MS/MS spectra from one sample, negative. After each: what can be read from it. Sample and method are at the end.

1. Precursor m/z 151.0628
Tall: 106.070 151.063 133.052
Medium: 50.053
Tentative composition C6H7N4O-. This scan alone may not settle the call. Much of the strong signal is not assigned to this ion. Retention time: 698 s. CE 77.

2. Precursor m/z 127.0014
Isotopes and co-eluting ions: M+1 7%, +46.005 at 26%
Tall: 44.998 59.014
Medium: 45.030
Reads as salt cluster ion (C3H4O4Na-). Estimated probability 0.96. Retention time: 698 s. CE 77.

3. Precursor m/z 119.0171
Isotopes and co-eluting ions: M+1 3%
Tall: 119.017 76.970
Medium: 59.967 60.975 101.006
Tentative composition C4H7O2S-. Likely class: Sulfonyls. Estimated probability 0.51. Retention time: 698 s. CE 77.
Peak assignments: 119.017 C4H7O2S- (precursor) | 101.006 C4H5OS- (loss of H2O) | 76.970 CHO2S- (loss of C3H6) | 60.975 CHOS- (loss of C3H6O)

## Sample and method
Sample origin: Escherichia coli
Instrument: Thermo Orbitrap Exploris 240
Material: bacterial cell pellet
Time: 2 h
Dose: 4x MIC
Strain: clinical isolate
Title: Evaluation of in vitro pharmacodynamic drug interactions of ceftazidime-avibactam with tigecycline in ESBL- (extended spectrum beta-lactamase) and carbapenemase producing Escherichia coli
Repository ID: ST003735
